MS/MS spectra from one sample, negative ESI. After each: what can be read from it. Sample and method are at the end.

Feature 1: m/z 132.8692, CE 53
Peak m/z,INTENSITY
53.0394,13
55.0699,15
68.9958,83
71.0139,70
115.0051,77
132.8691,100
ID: No confident match or formula. The spectrum may be mixed. Elutes at 18.6 min.

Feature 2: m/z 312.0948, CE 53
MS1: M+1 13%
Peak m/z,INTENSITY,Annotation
55.9439,19,
102.0349,27,C7H4N-
107.0374,48,
134.0487,100,C7H6N2O-•
193.9064,30,
250.8467,28,
ID: Ion formula probably C11H14N5O6-. Estimated probability 0.66. Elutes at 18.3 min.
Ranked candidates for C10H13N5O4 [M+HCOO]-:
- Adenosine, Nc1ncnc2c1ncn2C1OC(CO)C(O)C1O, p=30%
- something else, p=70%

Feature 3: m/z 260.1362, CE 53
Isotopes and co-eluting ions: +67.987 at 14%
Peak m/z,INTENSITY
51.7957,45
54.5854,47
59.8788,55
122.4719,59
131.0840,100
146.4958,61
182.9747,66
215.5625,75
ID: Ion formula probably C9H18N5O4-. A better scan would help confirm this. Some main peaks are unassigned, so the spectrum may be mixed. Elutes at 18.6 min.

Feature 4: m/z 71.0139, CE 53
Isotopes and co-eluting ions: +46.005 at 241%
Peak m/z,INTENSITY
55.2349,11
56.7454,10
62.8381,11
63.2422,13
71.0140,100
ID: The ion is C3H3O2-. A better scan would help confirm this. Elutes at 18.3 min.

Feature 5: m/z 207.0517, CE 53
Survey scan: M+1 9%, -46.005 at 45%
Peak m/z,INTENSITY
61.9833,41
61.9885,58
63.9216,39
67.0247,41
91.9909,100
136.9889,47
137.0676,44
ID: Ion formula probably C7H11O7-. A better scan would help confirm this. Some main peaks are unassigned, so the spectrum may be mixed. Elutes at 18.6 min.

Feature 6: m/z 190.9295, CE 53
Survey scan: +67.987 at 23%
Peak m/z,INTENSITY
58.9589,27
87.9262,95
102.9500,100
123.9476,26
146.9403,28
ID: Likely inorganic or metal-containing ion. Estimated probability 0.80. Elutes at 18.4 min.

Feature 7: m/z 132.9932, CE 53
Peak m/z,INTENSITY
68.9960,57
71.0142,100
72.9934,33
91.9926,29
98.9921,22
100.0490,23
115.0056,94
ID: Small ions: 71.0142 C3H3O2-. The spectrum may be mixed. Elutes at 18.6 min.

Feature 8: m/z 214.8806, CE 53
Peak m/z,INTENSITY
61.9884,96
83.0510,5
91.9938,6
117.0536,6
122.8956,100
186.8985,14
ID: Likely inorganic or metal-containing ion. Estimated probability 0.80. Elutes at 18.4 min.

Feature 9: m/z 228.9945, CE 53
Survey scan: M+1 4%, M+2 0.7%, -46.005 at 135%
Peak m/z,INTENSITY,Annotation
50.9724,7,
68.9959,100,CF3-
69.9994,26,
112.9870,17,
113.9905,17,
195.1806,12,
ID: Ion formula probably C4H3F6O4-. A better scan would help confirm this. Estimated probability 0.83. Elutes at 18.6 min.

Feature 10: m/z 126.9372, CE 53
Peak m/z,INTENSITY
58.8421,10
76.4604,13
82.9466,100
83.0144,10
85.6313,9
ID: Likely inorganic or metal-containing ion. A better scan would help confirm this. Estimated probability 0.78. Elutes at 18.3 min.

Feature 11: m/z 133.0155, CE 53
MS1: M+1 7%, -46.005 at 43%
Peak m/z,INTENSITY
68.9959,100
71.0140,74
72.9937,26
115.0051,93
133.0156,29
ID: Ion formula probably C5HN4O-. A better scan would help confirm this. Elutes at 18.6 min.

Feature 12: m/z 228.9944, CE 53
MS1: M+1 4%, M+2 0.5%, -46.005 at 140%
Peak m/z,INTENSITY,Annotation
68.9958,100,CF3-
112.9871,28,
182.9897,7,C3HF6O2- (CH2O2 lost)
ID: Ion formula probably C4H3F6O4-. Estimated probability 0.84. Elutes at 18.4 min.

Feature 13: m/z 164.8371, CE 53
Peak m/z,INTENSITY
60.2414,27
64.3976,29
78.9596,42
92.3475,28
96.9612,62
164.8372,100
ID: Likely inorganic or metal-containing ion. A better scan would help confirm this. Estimated probability 0.78. Elutes at 18.5 min.

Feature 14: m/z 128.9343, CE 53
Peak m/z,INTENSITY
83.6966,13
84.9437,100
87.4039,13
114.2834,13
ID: Likely inorganic or metal-containing ion. A better scan would help confirm this. Estimated probability 0.78. The spectrum may be mixed. Elutes at 18.5 min.

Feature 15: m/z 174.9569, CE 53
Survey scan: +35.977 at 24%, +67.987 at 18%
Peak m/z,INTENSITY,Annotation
62.9609,40,
87.0095,64,
118.9676,100,H5ClO3P- (C2O2 lost)
146.9622,75,CH5ClO4P- (CO lost)
147.0455,40,
ID: Ion formula probably C2H5ClO5P-. Estimated probability 0.52. Elutes at 18.3 min.

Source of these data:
Organism: Mus musculus
Instrument: Thermo Q Exactive Orbitrap
Study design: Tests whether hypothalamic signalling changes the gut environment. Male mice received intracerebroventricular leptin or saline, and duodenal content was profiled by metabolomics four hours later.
Sample metadata: time: 4 h after injection; treatment: intracerebroventricular leptin; material: duodenum intestinal content; dose: 3 µg per mouse; sample source: Intestinal content
Project: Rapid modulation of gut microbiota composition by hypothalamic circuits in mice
